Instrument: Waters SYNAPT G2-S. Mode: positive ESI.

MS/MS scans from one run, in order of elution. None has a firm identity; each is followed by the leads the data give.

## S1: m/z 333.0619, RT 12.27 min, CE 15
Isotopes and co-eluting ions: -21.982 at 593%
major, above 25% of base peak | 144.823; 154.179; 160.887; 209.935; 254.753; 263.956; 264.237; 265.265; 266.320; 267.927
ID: Ion formula C12H14N4NaO4S+; adduct and structure open. This ion alone may not settle the call. Some main peaks are unassigned, so the spectrum may be mixed.

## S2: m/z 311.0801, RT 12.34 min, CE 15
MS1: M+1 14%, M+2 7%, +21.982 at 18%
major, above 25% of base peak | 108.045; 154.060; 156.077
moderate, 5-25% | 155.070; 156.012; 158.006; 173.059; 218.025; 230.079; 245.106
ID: Tentatively Sulfadimethoxine, COc1cc(NS(=O)(=O)c2ccc(N)cc2)nc(OC)n1 (C12H14N4O4S, [M+H]+). Likely class: Benzene and substituted derivatives. Estimated probability 0.66.
Assigned peaks: 108.045 C6H6NO+; 154.060 C6H8N3O2+; 155.070 C8H11O3+; 156.012 C6H6NO2S+; 156.077 C6H10N3O2+; 218.025 C6H8N3O4S+ loss of C6H7N
Chance of each structure for C12H14N4O4S [M+H]+: Sulfadimethoxine, COc1cc(NS(=O)(=O)c2ccc(N)cc2)nc(OC)n1: 66%; sulphamoprine, COc1cc(OC)nc(NS(=O)(=O)c2ccc(N)cc2)n1: 9%; Sulfadoxine, COc1ncnc(NS(=O)(=O)c2ccc(N)cc2)c1OC: 5%; something else: 20%

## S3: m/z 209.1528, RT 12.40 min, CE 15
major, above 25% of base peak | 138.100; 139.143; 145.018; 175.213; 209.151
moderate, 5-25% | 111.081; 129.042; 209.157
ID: Tentative composition C13H21O2+. A better scan would help confirm this. The spectrum may be mixed.

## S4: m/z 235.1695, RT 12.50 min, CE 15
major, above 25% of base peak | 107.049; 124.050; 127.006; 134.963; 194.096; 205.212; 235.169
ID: Tentative composition C15H23O2+. Some main peaks are unassigned, so the spectrum may be mixed. The spectrum may be mixed.

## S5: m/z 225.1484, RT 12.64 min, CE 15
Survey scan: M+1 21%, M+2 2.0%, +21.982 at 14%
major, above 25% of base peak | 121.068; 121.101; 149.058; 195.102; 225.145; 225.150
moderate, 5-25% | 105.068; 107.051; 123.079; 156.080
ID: Tentative composition C13H21O3+.

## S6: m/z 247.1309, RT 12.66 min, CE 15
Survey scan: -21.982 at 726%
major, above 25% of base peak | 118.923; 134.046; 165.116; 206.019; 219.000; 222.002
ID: Tentative composition C13H20NaO3+. This ion alone may not settle the call. Some main peaks are unassigned, so the spectrum may be mixed.

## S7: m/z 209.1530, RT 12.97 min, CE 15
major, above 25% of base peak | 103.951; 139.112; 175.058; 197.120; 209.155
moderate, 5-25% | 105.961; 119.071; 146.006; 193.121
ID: Tentative composition C13H21O2+. A better scan would help confirm this. Some main peaks are unassigned, so the spectrum may be mixed. The spectrum may be mixed.

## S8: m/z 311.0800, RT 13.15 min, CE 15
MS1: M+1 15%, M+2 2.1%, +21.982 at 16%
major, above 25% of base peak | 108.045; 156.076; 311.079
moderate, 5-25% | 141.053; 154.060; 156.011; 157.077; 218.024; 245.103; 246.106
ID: Ion formula C12H15N4O4S+; adduct and structure open. A better scan would help confirm this. Estimated probability 0.98.
Assigned peaks: 108.045 C6H6NO+; 156.011 C6H6NO2S+; 156.076 C6H10N3O2+; 157.077 C10H9N2+; 218.024 C6H8N3O4S+ loss of C6H7N; 245.103 C12H13N4O2+ loss of H2O2S; 311.079 precursor

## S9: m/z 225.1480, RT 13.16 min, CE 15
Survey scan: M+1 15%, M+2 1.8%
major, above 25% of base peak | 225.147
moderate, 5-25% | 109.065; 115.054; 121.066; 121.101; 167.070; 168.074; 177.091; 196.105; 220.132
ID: Tentative composition C13H21O3+. A better scan would help confirm this. Estimated probability 0.75.
Assigned peaks: 109.065 C7H9O+; 115.054 C9H7+; 121.066 C8H9O+; 121.101 C9H13+; 167.070 C9H11O3+ loss of C4H10; 177.091 C11H13O2+ loss of C2H8O; 225.147 precursor

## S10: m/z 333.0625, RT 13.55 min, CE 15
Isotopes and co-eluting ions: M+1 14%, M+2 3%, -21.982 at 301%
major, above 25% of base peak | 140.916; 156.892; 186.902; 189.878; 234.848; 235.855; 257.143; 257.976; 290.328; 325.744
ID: Ion formula C12H14N4NaO4S+; adduct and structure open. This ion alone may not settle the call. Some main peaks are unassigned, so the spectrum may be mixed.

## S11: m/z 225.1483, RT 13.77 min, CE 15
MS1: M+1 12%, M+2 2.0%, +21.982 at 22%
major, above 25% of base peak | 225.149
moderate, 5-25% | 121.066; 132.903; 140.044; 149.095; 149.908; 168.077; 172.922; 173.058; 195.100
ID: Tentative composition C13H21O3+.

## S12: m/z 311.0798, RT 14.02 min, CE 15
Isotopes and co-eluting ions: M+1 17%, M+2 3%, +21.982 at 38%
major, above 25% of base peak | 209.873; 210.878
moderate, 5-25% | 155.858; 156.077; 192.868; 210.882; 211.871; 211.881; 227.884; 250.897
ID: Tentative composition C12H15N4O4S+. A better scan would help confirm this. Some main peaks are unassigned, so the spectrum may be mixed.

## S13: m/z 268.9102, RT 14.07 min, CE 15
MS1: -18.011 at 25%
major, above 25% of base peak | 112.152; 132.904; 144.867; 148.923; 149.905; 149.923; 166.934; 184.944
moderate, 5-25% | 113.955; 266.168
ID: Tentative composition C4H7KO5PS2+. Some main peaks are unassigned, so the spectrum may be mixed.

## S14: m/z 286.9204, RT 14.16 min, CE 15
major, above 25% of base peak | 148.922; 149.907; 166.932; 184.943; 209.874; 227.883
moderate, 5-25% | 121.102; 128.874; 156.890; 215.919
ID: No formula scored well. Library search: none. The spectrum may be mixed.

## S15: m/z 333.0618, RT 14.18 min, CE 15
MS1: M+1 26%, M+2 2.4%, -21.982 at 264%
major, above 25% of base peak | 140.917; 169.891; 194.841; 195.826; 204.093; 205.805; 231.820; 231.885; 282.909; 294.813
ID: Tentative composition C12H14N4NaO4S+. This ion alone may not settle the call. Some main peaks are unassigned, so the spectrum may be mixed.

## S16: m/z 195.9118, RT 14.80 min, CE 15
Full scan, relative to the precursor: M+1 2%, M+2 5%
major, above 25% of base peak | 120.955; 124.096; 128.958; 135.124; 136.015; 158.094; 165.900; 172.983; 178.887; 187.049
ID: Losses from the precursor: NH3 to 178.887. No formula scored well. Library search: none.

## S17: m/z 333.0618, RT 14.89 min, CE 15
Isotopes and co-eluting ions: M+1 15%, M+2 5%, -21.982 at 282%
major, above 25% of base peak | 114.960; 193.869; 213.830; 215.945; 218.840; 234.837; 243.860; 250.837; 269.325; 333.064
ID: Tentative composition C12H14N4NaO4S+. This ion alone may not settle the call. Some main peaks are unassigned, so the spectrum may be mixed.

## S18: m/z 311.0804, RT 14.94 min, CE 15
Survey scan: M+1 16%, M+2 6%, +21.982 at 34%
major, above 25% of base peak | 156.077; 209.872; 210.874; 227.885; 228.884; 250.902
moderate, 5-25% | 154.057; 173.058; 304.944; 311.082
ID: Tentative composition C12H15N4O4S+. Some main peaks are unassigned, so the spectrum may be mixed.
